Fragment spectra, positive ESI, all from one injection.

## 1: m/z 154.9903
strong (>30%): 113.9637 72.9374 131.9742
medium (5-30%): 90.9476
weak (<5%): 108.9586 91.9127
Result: Reads as inorganic or metal-containing ion. Confidence 0.80. Retention time: 186 s.

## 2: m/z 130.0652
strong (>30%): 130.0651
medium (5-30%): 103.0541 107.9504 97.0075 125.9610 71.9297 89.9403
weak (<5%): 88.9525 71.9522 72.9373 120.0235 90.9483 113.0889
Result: Ion formula probably C9H8N+. Possibly formed in the source. Retention time: 191 s.

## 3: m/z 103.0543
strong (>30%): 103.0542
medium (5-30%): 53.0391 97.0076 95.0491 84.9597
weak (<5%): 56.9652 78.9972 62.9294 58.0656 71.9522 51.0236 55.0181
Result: Ion formula probably C8H7+. Possibly formed in the source. Retention time: 185 s.

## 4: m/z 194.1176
strong (>30%): 194.1175 [C11H16NO2+ (precursor)] 135.0439 [C8H7O2+ (loss of C3H9N)]
medium (5-30%): 58.0656 [C3H8N+]
weak (<5%): 107.0489 77.9453 59.9527
Result: [M]+ of C11H16NO2; best candidate, uncertain: (4-carboxyphenyl)methyl-trimethylazanium, C[N+](C)(C)Cc1ccc(C(=O)O)cc1. Confidence 0.58. Retention time: 191 s.
Ranked candidates for C11H16NO2 [M]+: (4-carboxyphenyl)methyl-trimethylazanium, C[N+](C)(C)Cc1ccc(C(=O)O)cc1 (58%); (3-carboxyphenyl)methyl-trimethylazanium, C[N+](C)(C)Cc1cccc(C(=O)O)c1 (6%); something else (36%)

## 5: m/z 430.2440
strong (>30%): 216.1231 [C10H18NO4+]
medium (5-30%): 159.0655 [C7H11O4+] 430.2426 [C21H36NO8+ (precursor)] 123.1167 [C9H15+] 115.0389 [C5H7O3+]
weak (<5%): 102.0912 [C5H12NO+] 81.0699 [C6H9+] 99.0440 333.1507 176.0920 84.0807 192.2476 156.8604
Result: Likely COC(=O)CCC(=O)OCCN1C(C)(C)CC(OC(=O)CCC(=O)OC)CC1(C)C (C21H35NO8, [M+H]+). Confidence 0.77. Retention time: 187 s.
Ranked candidates for C21H35NO8 [M+H]+: COC(=O)CCC(=O)OCCN1C(C)(C)CC(OC(=O)CCC(=O)OC)CC1(C)C (77%); something else (23%)

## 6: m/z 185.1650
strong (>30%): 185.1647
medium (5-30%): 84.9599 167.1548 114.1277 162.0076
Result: Ion formula probably C10H21N2O+. Retention time: 193 s.

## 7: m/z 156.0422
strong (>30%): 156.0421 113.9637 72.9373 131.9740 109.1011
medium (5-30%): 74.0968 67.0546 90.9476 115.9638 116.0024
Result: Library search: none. Formula: undetermined. Retention time: 191 s.

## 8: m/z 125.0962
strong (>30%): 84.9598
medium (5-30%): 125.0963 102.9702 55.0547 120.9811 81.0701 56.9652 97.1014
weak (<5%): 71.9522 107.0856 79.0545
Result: Likely formula C8H12O ([M+H]+, ion C8H13O+). Some main peaks are unassigned, so the spectrum may be mixed. Retention time: 195 s.

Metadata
Source: Mus musculus
Mass spectrometer: Q Exactive
Run details: strain: C57BL/6N; time: day 64; material: blood plasma; method: C18 reverse phase, positive mode, Q Exactive; setting: chronic disruption of rhythms; latitude and longitude as deposited: 40.10 N, 107.25 W; treatment: vehicle (borate-buffered saline); social defeat: no (home cage control)
Study: ONR Primary - plasma
Tags: GNPS, sleep, metabolomics
Accession: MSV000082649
